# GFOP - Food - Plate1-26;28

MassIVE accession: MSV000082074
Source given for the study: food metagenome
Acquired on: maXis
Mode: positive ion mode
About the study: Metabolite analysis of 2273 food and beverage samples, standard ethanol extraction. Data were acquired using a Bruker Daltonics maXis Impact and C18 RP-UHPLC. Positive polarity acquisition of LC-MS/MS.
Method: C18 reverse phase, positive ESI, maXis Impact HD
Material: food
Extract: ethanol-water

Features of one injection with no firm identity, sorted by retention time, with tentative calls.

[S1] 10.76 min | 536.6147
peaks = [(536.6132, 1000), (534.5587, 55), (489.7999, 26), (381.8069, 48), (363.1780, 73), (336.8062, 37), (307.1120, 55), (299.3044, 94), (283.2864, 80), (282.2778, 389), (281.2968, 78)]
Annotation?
Best ion formula, uncertain: C37H78N+.

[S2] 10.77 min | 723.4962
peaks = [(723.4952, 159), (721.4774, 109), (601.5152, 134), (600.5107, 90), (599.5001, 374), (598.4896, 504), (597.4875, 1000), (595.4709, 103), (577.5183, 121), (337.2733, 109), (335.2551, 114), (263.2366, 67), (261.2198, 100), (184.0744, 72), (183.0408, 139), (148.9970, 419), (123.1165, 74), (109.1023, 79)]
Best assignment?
Likely formula C39H73O8P ([M+Na]+, ion C39H73NaO8P+). Another ion of the same compound would help confirm this. Confidence 0.75.
Assigned peaks: 723.4952 C39H73NaO8P+ (precursor); 601.5152 C37H70NaO4+ (loss of C2H3O4P); 599.5001 C37H68NaO4+ (loss of C2H5O4P); 337.2733 C21H37O3+; 335.2551 C19H36NaO3+; 263.2366 C18H31O+; 261.2198 C16H30NaO+; 148.9970 C2H7NaO4P+; 123.1165 C9H15+

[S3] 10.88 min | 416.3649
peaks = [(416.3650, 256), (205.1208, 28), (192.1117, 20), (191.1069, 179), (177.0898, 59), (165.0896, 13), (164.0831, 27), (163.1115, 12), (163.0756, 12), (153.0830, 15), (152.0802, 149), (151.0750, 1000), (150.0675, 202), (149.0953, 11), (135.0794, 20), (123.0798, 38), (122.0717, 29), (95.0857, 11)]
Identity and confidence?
Formula candidates: C24H51NO2P+, score 0.13.

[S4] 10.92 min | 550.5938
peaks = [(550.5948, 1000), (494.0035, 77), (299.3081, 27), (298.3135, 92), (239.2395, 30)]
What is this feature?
Best ion formula, uncertain: C37H76NO+. A better scan would help confirm this.

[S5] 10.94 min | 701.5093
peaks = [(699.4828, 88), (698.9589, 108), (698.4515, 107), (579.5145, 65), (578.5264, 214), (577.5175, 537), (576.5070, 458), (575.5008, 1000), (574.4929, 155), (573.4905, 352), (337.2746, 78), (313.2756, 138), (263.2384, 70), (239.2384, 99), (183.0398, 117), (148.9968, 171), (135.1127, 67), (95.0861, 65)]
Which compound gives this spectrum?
Best ion formula, uncertain: C39H74O8P+. Another ion of the same compound would help confirm this.

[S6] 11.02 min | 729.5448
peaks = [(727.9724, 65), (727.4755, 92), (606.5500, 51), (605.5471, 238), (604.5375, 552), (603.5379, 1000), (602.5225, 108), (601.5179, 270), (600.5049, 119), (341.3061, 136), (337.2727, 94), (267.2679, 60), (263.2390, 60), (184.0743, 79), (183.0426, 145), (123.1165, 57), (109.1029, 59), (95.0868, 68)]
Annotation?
Ion formula C41H78O8P+; adduct and structure open.

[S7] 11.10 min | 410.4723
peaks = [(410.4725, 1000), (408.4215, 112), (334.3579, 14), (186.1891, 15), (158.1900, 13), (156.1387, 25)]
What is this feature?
Small ions: 158.1900 C10H24N+, 156.1387 C9H18NO+.

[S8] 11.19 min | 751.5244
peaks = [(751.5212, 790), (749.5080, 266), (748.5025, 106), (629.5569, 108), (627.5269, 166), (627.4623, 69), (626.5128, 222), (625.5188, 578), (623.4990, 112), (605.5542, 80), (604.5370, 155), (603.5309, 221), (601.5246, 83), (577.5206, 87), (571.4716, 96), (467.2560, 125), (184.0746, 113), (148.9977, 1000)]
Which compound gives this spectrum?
Likely formula C41H77O8P ([M+Na]+, ion C41H77NaO8P+). Class: Glycerophospholipids. Confidence 0.97.
Assigned peaks: 751.5212 C41H77NaO8P+ (precursor); 603.5309 C37H72NaO4+ (loss of C4H5O4P); 577.5206 C37H69O4+ (loss of C4H8NaO4P); 148.9977 C2H7NaO4P+
Ranked candidates for C41H77O8P [M+Na]+: CCCCCCCCC=CCCCCCCCC(=O)OCC(COP(=O)(O)OCC)OC(=O)CCCCCCCC=CCCCCCCCC (0.30); CCCCCCCCC=CCCCCCCCC(=O)OCC(COP(=O)(OC)OC)OC(=O)CCCCCCCC=CCCCCCCCC (0.07); not listed (0.63)

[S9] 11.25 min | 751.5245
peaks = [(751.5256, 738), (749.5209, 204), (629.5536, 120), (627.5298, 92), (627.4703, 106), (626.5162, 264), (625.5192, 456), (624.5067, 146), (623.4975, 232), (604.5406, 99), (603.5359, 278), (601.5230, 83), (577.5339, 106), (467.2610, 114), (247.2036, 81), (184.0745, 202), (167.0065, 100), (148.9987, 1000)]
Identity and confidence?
Ion formula C41H77NaO8P+; adduct and structure open.

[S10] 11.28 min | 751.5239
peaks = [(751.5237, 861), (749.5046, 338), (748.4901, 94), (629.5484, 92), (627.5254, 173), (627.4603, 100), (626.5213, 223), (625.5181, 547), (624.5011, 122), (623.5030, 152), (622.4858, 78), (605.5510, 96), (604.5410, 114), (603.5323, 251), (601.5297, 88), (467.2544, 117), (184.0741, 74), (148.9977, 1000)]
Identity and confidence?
Likely formula C41H77O8P ([M+Na]+, ion C41H77NaO8P+). Class: Glycerophospholipids. Confidence 0.97.
Assigned peaks: 751.5237 C41H77NaO8P+ (precursor); 629.5484 C39H74NaO4+ (loss of C2H3O4P); 605.5510 C39H73O4+ (loss of C2H4NaO4P); 603.5323 C37H72NaO4+ (loss of C4H5O4P); 467.2544 C23H41NaO6P+; 148.9977 C2H7NaO4P+
Ranked candidates for C41H77O8P [M+Na]+: CCCCCCCCC=CCCCCCCCC(=O)OCC(COP(=O)(O)OCC)OC(=O)CCCCCCCC=CCCCCCCCC (0.30); CCCCCCCCC=CCCCCCCCC(=O)OCC(COP(=O)(OC)OC)OC(=O)CCCCCCCC=CCCCCCCCC (0.07); not listed (0.63)

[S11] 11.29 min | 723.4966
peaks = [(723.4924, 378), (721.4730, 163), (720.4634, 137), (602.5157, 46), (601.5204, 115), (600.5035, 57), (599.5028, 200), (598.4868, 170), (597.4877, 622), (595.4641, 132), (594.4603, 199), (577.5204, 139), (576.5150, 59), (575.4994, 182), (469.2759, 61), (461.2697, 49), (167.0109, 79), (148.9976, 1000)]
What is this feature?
Likely formula C41H71O8P ([M+H]+, ion C41H72O8P+). A better scan would help confirm this. Confidence 0.73.
Assigned peaks: 723.4924 C41H72O8P+ (precursor); 601.5204 C39H69O4+ (loss of C2H3O4P); 599.5028 C39H67O4+ (loss of C2H5O4P); 577.5204 C37H69O4+ (loss of C4H3O4P); 167.0109 C4H8O5P+
Ranked candidates for C41H71O8P [M+H]+: CCC=CCC=CCC=CCCCCCCCC(=O)OC(COC(=O)CCCCCCCC=CCC=CCCCCC)COP(=O)(O)OCC (0.39); CCC=CCC=CCC=CCCCCCCCCCC(=O)OC(COC(=O)CCCCCCCC=CCC=CCCC)COP(=O)(O)OCC (0.04); not listed (0.57)

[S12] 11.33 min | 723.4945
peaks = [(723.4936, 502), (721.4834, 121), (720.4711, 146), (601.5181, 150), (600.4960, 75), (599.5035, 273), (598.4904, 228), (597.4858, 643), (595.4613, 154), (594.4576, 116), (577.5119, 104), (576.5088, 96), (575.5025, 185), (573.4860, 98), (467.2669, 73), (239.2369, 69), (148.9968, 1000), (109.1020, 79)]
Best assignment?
Tentatively 1-palmitoyl-2-linoleoyl-glycero-3-phosphoethanol, CCCCCC=CCC=CCCCCCCCC(=O)OC(COC(=O)CCCCCCCCCCCCCCC)COP(=O)(O)OCC or a related isomer (C39H73O8P, [M+Na]+). A better scan would help confirm this. Confidence 0.52.
Assigned peaks: 723.4936 C39H73NaO8P+ (precursor); 601.5181 C37H70NaO4+ (loss of C2H3O4P); 599.5035 C37H68NaO4+ (loss of C2H5O4P); 573.4860 C35H66NaO4+ (loss of C4H7O4P); 239.2369 C16H31O+; 148.9968 C2H7NaO4P+; 109.1020 C8H13+
Ranked candidates for C39H73O8P [M+Na]+: 1-palmitoyl-2-linoleoyl-glycero-3-phosphoethanol, CCCCCC=CCC=CCCCCCCCC(=O)OC(COC(=O)CCCCCCCCCCCCCCC)COP(=O)(O)OCC (0.52); CCCCCC=CCC=CCCCCCCCC(=O)OC(COC(=O)C(C)CCCCCCCCCCCCC)COP(=O)(O)OCC (0.04); not listed (0.44)

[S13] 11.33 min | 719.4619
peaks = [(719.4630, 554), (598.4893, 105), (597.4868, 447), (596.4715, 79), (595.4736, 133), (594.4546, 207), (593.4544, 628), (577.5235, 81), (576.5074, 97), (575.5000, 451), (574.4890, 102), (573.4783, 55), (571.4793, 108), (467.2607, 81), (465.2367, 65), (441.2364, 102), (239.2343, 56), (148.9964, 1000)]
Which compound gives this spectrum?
Ion formula C39H69NaO8P+; adduct and structure open.

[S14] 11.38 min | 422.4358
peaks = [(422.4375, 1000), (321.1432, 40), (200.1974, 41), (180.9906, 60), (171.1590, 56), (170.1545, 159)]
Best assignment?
Best ion formula, uncertain: C28H56NO+.

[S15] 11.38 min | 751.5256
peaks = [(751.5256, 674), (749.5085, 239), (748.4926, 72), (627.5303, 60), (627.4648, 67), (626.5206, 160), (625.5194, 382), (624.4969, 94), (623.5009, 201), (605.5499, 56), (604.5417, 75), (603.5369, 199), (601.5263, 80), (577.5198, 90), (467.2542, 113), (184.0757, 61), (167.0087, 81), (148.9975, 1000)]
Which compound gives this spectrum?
Likely formula C41H77O8P ([M+Na]+, ion C41H77NaO8P+). Class: Glycerophospholipids. Confidence 0.98.
Assigned peaks: 751.5256 C41H77NaO8P+ (precursor); 603.5369 C39H71O4+ (loss of C2H6NaO4P); 577.5198 C37H69O4+ (loss of C4H8NaO4P); 467.2542 C23H41NaO6P+; 167.0087 C2H9NaO5P+; 148.9975 C2H7NaO4P+
Ranked candidates for C41H77O8P [M+Na]+: CCCCCCCCC=CCCCCCCCC(=O)OCC(COP(=O)(O)OCC)OC(=O)CCCCCCCC=CCCCCCCCC (0.30); CCCCCCCCC=CCCCCCCCC(=O)OCC(COP(=O)(OC)OC)OC(=O)CCCCCCCC=CCCCCCCCC (0.07); not listed (0.63)

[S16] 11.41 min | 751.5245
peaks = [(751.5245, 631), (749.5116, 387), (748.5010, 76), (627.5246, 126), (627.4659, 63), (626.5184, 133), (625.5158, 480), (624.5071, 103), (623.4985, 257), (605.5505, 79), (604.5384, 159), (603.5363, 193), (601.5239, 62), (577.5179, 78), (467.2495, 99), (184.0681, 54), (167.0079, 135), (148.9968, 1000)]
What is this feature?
Likely formula C41H77O8P ([M+Na]+, ion C41H77NaO8P+). Confidence 0.98.
Assigned peaks: 751.5245 C41H77NaO8P+ (precursor); 603.5363 C39H71O4+ (loss of C2H6NaO4P); 167.0079 C2H9NaO5P+; 148.9968 C2H7NaO4P+
Ranked candidates for C41H77O8P [M+Na]+: CCCCCCCCC=CCCCCCCCC(=O)OCC(COP(=O)(O)OCC)OC(=O)CCCCCCCC=CCCCCCCCC (0.30); CCCCCCCCC=CCCCCCCCC(=O)OCC(COP(=O)(OC)OC)OC(=O)CCCCCCCC=CCCCCCCCC (0.07); not listed (0.63)

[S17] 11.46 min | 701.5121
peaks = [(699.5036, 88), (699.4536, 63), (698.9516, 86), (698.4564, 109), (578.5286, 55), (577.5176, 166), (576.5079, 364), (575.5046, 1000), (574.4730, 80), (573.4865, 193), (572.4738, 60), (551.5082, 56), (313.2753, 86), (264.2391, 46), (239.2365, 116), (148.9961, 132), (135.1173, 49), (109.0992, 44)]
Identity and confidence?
Tentatively CCCCCC=CCC=CCCCCCCCC(=O)OCC(COP(=O)(O)OCC)OC(=O)CCCCCCCCCCCCCCC or a related isomer (C39H73O8P, [M+H]+). Class: Glycerophospholipids. Confidence 0.52.
Assigned peaks: 577.5176 C37H69O4+ (loss of C2H5O4P); 575.5046 C37H67O4+ (loss of C2H7O4P); 573.4865 C37H65O4+ (loss of C2H9O4P); 239.2365 C16H31O+; 135.1173 C10H15+
Ranked candidates for C39H73O8P [M+H]+: 1-palmitoyl-2-linoleoyl-glycero-3-phosphoethanol, CCCCCC=CCC=CCCCCCCCC(=O)OC(COC(=O)CCCCCCCCCCCCCCC)COP(=O)(O)OCC (0.30); CCCCCC=CCC=CCCCCCCCC(=O)OCC(COP(=O)(O)OCC)OC(=O)CCCCCCCCCCCCCCC (0.14); not listed (0.56)

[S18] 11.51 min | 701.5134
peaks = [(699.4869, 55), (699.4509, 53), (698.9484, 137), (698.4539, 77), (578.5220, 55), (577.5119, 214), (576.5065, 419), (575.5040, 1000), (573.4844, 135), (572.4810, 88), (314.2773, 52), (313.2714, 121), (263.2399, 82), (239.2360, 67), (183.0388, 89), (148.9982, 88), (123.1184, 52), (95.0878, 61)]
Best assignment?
Tentatively CCCCCC=CCC=CCCCCCCCC(=O)OCC(COP(=O)(O)OCC)OC(=O)CCCCCCCCCCCCCCC or a related isomer (C39H73O8P, [M+H]+). A better scan would help confirm this. Confidence 0.52.
Assigned peaks: 575.5040 C37H67O4+ (loss of C2H7O4P)
Ranked candidates for C39H73O8P [M+H]+: 1-palmitoyl-2-linoleoyl-glycero-3-phosphoethanol, CCCCCC=CCC=CCCCCCCCC(=O)OC(COC(=O)CCCCCCCCCCCCCCC)COP(=O)(O)OCC (0.30); CCCCCC=CCC=CCCCCCCCC(=O)OCC(COP(=O)(O)OCC)OC(=O)CCCCCCCCCCCCCCC (0.13); not listed (0.57)

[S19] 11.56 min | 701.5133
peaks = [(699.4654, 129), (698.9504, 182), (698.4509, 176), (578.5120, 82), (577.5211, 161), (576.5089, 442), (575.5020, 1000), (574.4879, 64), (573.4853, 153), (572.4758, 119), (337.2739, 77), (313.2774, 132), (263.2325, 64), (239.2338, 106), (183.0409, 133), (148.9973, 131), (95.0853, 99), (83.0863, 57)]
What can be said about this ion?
Tentatively 1-palmitoyl-2-linoleoyl-glycero-3-phosphoethanol, CCCCCC=CCC=CCCCCCCCC(=O)OC(COC(=O)CCCCCCCCCCCCCCC)COP(=O)(O)OCC or a related isomer (C39H73O8P, [M+H]+).

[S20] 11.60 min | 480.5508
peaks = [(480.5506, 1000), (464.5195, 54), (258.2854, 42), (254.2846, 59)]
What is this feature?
Best ion formula, uncertain: C33H70N+. Confidence 0.72.
Assigned peaks: 480.5506 C33H70N+ (precursor); 464.5195 C32H66N+ (loss of CH4); 254.2846 C17H36N+

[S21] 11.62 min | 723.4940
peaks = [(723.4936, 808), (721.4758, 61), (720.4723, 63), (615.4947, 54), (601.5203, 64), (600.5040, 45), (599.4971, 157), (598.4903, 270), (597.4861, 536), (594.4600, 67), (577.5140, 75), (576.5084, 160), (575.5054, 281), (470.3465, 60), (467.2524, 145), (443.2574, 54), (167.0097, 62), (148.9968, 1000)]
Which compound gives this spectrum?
Tentatively CCCCCC=CCC=CCCCCCCCC(=O)OCC(COP(=O)(O)OCC)OC(=O)CCCCCCCCCCCCCCC or a related isomer (C39H73O8P, [M+Na]+). Confidence 0.53.
Assigned peaks: 723.4936 C39H73NaO8P+ (precursor); 615.4947 C37H68NaO5+ (loss of C2H5O3P); 575.5054 C37H67O4+ (loss of C2H6NaO4P); 467.2524 C23H41NaO6P+; 443.2574 C23H40O6P+; 148.9968 C2H7NaO4P+
Ranked candidates for C39H73O8P [M+Na]+: 1-palmitoyl-2-linoleoyl-glycero-3-phosphoethanol, CCCCCC=CCC=CCCCCCCCC(=O)OC(COC(=O)CCCCCCCCCCCCCCC)COP(=O)(O)OCC (0.30); CCCCCC=CCC=CCCCCCCCC(=O)OCC(COP(=O)(O)OCC)OC(=O)CCCCCCCCCCCCCCC (0.20); CCCCCC=CCC=CCCCCCCCC(=O)OC(COC(=O)C(C)CCCCCCCCCCCCC)COP(=O)(O)OCC (0.04); not listed (0.46)

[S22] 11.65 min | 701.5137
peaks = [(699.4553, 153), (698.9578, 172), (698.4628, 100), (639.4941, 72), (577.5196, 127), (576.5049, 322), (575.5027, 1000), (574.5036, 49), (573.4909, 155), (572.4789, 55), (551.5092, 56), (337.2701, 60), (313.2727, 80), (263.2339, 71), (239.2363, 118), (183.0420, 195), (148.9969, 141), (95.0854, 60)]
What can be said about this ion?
Tentatively CCCCCC=CCC=CCCCCCCCC(=O)OCC(COP(=O)(O)OCC)OC(=O)CCCCCCCCCCCCCCC or a related isomer (C39H73O8P, [M+H]+). Class: Glycerophospholipids. Confidence 0.52.
Assigned peaks: 577.5196 C37H69O4+ (loss of C2H5O4P); 575.5027 C37H67O4+ (loss of C2H7O4P); 239.2363 C16H31O+; 183.0420 C5H12O5P+; 95.0854 C7H11+
Ranked candidates for C39H73O8P [M+H]+: 1-palmitoyl-2-linoleoyl-glycero-3-phosphoethanol, CCCCCC=CCC=CCCCCCCCC(=O)OC(COC(=O)CCCCCCCCCCCCCCC)COP(=O)(O)OCC (0.30); CCCCCC=CCC=CCCCCCCCC(=O)OCC(COP(=O)(O)OCC)OC(=O)CCCCCCCCCCCCCCC (0.14); not listed (0.56)

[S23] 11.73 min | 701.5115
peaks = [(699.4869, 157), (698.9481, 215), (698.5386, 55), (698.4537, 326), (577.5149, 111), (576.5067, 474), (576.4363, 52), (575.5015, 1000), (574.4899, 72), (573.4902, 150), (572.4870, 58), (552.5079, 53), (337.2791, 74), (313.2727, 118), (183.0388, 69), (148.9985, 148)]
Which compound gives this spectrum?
Ion formula C39H74O8P+; adduct and structure open.

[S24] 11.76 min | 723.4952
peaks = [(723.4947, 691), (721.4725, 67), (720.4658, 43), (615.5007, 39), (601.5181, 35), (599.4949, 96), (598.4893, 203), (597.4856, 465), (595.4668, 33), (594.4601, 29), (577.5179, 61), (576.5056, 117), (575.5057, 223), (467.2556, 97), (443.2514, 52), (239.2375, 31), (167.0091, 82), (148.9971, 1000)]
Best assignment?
Tentatively CCCCCC=CCC=CCCCCCCCC(=O)OCC(COP(=O)(O)OCC)OC(=O)CCCCCCCCCCCCCCC or a related isomer (C39H73O8P, [M+Na]+). Confidence 0.53.
Assigned peaks: 723.4947 C39H73NaO8P+ (precursor); 575.5057 C37H67O4+ (loss of C2H6NaO4P); 167.0091 C2H9NaO5P+; 148.9971 C2H7NaO4P+
Ranked candidates for C39H73O8P [M+Na]+: 1-palmitoyl-2-linoleoyl-glycero-3-phosphoethanol, CCCCCC=CCC=CCCCCCCCC(=O)OC(COC(=O)CCCCCCCCCCCCCCC)COP(=O)(O)OCC (0.30); CCCCCC=CCC=CCCCCCCCC(=O)OCC(COP(=O)(O)OCC)OC(=O)CCCCCCCCCCCCCCC (0.20); CCCCCC=CCC=CCCCCCCCC(=O)OC(COC(=O)C(C)CCCCCCCCCCCCC)COP(=O)(O)OCC (0.04); not listed (0.46)

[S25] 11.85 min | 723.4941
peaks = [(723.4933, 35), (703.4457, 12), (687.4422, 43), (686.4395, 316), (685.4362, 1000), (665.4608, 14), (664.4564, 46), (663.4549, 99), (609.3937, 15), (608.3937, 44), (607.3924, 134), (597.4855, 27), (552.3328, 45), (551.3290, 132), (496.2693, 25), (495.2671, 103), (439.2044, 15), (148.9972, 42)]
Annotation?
Ion formula C39H73NaO8P+; adduct and structure open. A better scan would help confirm this. Much of the strong signal is not assigned to this ion.
